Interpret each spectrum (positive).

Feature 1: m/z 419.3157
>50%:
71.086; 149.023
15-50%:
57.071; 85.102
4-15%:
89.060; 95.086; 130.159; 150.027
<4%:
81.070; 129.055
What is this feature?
Low-mass fragments fit 85.102 C6H13+, 71.086 C5H11+, 57.071 C4H9+. No confident formula. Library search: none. Eluted at 61.4 min.

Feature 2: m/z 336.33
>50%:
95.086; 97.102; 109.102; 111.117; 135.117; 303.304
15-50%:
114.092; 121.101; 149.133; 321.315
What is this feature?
Low-mass fragments fit 135.117 C10H15+, 121.101 C9H13+, 114.092 C6H12NO+, 111.117 C8H15+, 109.102 C8H13+, 97.102 C7H13+, 95.086 C7H11+. No confident formula. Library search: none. Eluted at 61.4 min.

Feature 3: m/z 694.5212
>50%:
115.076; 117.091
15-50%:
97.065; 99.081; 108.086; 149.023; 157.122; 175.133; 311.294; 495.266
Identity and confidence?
Reads as siloxane background ion. A better scan would help confirm this. Confidence 0.93. Eluted at 61.5 min.

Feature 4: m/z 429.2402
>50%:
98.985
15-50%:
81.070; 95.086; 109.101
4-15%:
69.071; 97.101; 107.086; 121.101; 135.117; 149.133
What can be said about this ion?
Low-mass fragments fit 121.101 C9H13+, 109.101 C8H13+, 107.086 C8H11+, 95.086 C7H11+, 81.070 C6H9+, 69.071 C5H9+. No confident formula. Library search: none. Eluted at 61.5 min.

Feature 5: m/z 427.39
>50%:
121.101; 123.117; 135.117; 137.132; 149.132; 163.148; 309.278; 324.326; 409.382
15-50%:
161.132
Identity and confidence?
Low-mass fragments fit 137.132 C10H17+, 135.117 C10H15+, 123.117 C9H15+, 121.101 C9H13+. No confident formula. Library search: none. Eluted at 61.4 min.

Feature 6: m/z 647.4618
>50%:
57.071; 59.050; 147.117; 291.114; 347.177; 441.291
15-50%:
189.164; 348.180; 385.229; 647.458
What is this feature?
Low-mass fragments fit 59.050 C3H7O+, 57.071 C4H9+. No confident formula. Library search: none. Eluted at 61.4 min.

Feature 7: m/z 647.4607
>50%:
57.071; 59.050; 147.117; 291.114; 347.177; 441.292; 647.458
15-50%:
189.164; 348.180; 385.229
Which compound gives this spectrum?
Low-mass fragments fit 147.117 C11H15+, 59.050 C3H7O+, 57.071 C4H9+. No confident formula. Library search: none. Eluted at 61.6 min.

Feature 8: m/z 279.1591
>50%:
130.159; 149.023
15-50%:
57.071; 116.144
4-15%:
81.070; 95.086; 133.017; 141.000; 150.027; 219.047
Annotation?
Low-mass fragments fit 130.159 C8H20N+, 116.144 C7H18N+, 95.086 C7H11+, 81.070 C6H9+, 57.071 C4H9+. No confident formula. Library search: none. Eluted at 61.4 min.

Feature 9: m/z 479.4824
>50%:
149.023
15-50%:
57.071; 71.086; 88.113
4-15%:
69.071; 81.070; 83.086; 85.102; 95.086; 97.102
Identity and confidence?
Low-mass fragments fit 97.102 C7H13+, 95.086 C7H11+, 88.113 C5H14N+, 85.102 C6H13+, 83.086 C6H11+, 81.070 C6H9+, 71.086 C5H11+, 69.071 C5H9+, 57.071 C4H9+. No confident formula. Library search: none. Eluted at 61.5 min.

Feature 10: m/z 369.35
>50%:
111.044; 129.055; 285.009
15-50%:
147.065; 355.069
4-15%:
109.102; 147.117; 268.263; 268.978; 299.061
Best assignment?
Reads as siloxane background ion. Confidence 0.95. Eluted at 61.5 min.

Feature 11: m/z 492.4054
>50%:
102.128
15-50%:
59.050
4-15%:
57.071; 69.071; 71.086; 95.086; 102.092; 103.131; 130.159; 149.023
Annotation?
Low-mass fragments fit 102.128 C6H16N+, 71.086 C5H11+, 69.071 C5H9+, 59.050 C3H7O+, 57.071 C4H9+. No confident formula. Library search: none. Eluted at 61.4 min.

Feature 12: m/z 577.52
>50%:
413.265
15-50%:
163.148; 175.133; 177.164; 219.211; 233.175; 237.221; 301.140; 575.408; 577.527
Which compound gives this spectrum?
Low-mass fragments fit 163.148 C12H19+. No confident formula. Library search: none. Eluted at 61.4 min.

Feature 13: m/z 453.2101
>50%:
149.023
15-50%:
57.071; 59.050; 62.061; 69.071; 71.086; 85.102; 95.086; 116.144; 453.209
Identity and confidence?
Low-mass fragments fit 116.144 C7H18N+, 95.086 C7H11+, 85.102 C6H13+, 71.086 C5H11+, 69.071 C5H9+, 62.061 C2H8NO+, 59.050 C3H7O+, 57.071 C4H9+. No confident formula. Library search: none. Eluted at 61.7 min.

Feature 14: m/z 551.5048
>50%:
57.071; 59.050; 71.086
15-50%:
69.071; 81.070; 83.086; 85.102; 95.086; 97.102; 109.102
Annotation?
Low-mass fragments fit 109.102 C8H13+, 97.102 C7H13+, 95.086 C7H11+, 85.102 C6H13+, 83.086 C6H11+, 81.070 C6H9+, 71.086 C5H11+, 69.071 C5H9+, 59.050 C3H7O+, 57.071 C4H9+. No confident formula. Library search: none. Eluted at 61.7 min.

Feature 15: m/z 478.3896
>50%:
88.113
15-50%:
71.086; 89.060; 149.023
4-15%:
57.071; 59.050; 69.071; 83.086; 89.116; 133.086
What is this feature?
Low-mass fragments fit 133.086 C6H13O3+, 89.060 C4H9O2+, 88.113 C5H14N+, 83.086 C6H11+, 71.086 C5H11+, 69.071 C5H9+, 59.050 C3H7O+. Possible markers: 89.060 (polyethylene glycol unit). No confident formula. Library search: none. Eluted at 61.5 min.

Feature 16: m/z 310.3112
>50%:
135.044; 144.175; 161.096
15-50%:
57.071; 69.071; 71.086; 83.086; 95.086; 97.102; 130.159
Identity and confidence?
Low-mass fragments fit 144.175 C9H22N+, 130.159 C8H20N+, 97.102 C7H13+, 95.086 C7H11+, 83.086 C6H11+, 71.086 C5H11+, 69.071 C5H9+, 57.071 C4H9+. No confident formula. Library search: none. Eluted at 61.4 min.

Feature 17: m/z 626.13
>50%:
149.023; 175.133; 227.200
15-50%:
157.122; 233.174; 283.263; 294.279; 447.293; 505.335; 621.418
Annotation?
No confident formula. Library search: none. Eluted at 61.4 min.

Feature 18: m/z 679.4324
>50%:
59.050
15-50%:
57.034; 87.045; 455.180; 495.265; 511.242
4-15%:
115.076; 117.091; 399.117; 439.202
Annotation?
Low-mass fragments fit 117.091 C6H13O2+, 115.076 C6H11O2+, 87.045 C4H7O2+, 59.050 C3H7O+, 57.034 C3H5O+. No confident formula. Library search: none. Eluted at 61.6 min.

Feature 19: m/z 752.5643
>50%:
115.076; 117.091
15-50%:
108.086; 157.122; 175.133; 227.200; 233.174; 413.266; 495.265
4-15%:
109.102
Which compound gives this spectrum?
Low-mass fragments fit 117.091 C6H13O2+, 115.076 C6H11O2+, 109.102 C8H13+. No confident formula. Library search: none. Eluted at 61.6 min.

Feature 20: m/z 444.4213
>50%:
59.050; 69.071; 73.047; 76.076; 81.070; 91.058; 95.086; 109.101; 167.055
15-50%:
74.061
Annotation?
Low-mass fragments fit 109.101 C8H13+, 95.086 C7H11+, 81.070 C6H9+, 76.076 C3H10NO+, 74.061 C3H8NO+, 69.071 C5H9+, 59.050 C3H7O+. No confident formula. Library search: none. Eluted at 61.4 min.

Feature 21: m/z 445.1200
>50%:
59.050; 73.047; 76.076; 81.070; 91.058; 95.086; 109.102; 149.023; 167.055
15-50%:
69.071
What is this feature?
Low-mass fragments fit 109.102 C8H13+, 95.086 C7H11+, 81.070 C6H9+, 76.076 C3H10NO+, 69.071 C5H9+, 59.050 C3H7O+. No confident formula. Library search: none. Eluted at 61.6 min.

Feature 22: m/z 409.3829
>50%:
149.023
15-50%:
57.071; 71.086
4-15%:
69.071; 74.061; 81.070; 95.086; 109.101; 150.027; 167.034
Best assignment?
Low-mass fragments fit 109.101 C8H13+, 95.086 C7H11+, 81.070 C6H9+, 74.061 C3H8NO+, 71.086 C5H11+, 69.071 C5H9+, 57.071 C4H9+. No confident formula. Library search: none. Eluted at 61.3 min.

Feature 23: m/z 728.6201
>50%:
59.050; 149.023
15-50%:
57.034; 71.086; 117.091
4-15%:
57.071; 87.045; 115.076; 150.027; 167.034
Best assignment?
Low-mass fragments fit 117.091 C6H13O2+, 115.076 C6H11O2+, 87.045 C4H7O2+, 71.086 C5H11+, 59.050 C3H7O+, 57.071 C4H9+, 57.034 C3H5O+. No confident formula. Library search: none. Eluted at 61.6 min.

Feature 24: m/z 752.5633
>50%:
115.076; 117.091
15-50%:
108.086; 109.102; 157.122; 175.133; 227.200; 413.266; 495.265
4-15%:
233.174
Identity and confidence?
Low-mass fragments fit 117.091 C6H13O2+, 115.076 C6H11O2+, 109.102 C8H13+. No confident formula. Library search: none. Eluted at 61.4 min.

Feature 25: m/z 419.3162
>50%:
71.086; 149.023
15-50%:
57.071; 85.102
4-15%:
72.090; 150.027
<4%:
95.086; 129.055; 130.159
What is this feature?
Low-mass fragments fit 85.102 C6H13+, 71.086 C5H11+, 57.071 C4H9+. No confident formula. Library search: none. Eluted at 61.6 min.

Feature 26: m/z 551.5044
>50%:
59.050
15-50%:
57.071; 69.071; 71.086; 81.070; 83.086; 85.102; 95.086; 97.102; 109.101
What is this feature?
Low-mass fragments fit 109.101 C8H13+, 97.102 C7H13+, 95.086 C7H11+, 85.102 C6H13+, 83.086 C6H11+, 81.070 C6H9+, 71.086 C5H11+, 69.071 C5H9+, 59.050 C3H7O+, 57.071 C4H9+. No confident formula. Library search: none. Eluted at 61.5 min.

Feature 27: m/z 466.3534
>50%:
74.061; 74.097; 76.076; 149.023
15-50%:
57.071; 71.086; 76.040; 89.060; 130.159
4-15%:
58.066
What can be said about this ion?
Low-mass fragments fit 130.159 C8H20N+, 89.060 C4H9O2+, 76.076 C3H10NO+, 76.040 C2H6NO2+, 74.097 C4H12N+, 74.061 C3H8NO+, 71.086 C5H11+, 58.066 C3H8N+, 57.071 C4H9+. Possible markers: 89.060 (polyethylene glycol unit). No confident formula. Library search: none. Eluted at 61.4 min.

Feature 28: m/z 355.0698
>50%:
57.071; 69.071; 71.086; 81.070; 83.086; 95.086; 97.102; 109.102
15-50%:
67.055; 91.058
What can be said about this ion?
Low-mass fragments fit 109.102 C8H13+, 97.102 C7H13+, 95.086 C7H11+, 83.086 C6H11+, 81.070 C6H9+, 71.086 C5H11+, 69.071 C5H9+, 67.055 C5H7+, 57.071 C4H9+. No confident formula. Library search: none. Eluted at 61.4 min.

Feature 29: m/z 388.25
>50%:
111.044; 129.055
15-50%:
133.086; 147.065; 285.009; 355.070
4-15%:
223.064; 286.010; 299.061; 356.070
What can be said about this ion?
Low-mass fragments fit 129.055 C6H9O3+, 111.044 C6H7O2+. No confident formula. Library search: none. Eluted at 61.5 min.

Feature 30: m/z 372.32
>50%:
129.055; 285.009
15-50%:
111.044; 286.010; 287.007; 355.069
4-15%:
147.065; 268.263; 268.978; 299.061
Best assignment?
Best ion formula, uncertain: C22H43O4+. What was isolated is the M+1 isotope of that ion. Eluted at 61.5 min.

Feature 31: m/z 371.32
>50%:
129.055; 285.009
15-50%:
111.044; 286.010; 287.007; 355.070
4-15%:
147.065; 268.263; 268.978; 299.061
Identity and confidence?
Reads as siloxane background ion. A better scan would help confirm this. Confidence 0.93. Eluted at 61.4 min.

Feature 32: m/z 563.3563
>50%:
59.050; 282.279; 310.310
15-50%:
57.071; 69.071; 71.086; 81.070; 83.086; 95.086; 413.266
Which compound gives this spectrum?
Low-mass fragments fit 95.086 C7H11+, 83.086 C6H11+, 81.070 C6H9+, 71.086 C5H11+, 69.071 C5H9+, 59.050 C3H7O+, 57.071 C4H9+. No confident formula. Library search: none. Eluted at 61.4 min.

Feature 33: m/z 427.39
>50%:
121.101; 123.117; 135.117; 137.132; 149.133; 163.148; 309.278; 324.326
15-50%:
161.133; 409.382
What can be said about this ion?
Low-mass fragments fit 161.133 C12H17+, 149.133 C11H17+, 135.117 C10H15+, 123.117 C9H15+, 121.101 C9H13+. No confident formula. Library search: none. Eluted at 61.6 min.

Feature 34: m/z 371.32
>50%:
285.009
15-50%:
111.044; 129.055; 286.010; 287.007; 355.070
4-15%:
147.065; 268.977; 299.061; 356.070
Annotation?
Reads as siloxane background ion. A better scan would help confirm this. Confidence 0.93. Eluted at 61.6 min.

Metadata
Source: Theonella swinhoei
Acquired on: Q Exactive
Preparation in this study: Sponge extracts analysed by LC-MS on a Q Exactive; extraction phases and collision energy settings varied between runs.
Title: Theonella swinhoei (white chemotype)
Repository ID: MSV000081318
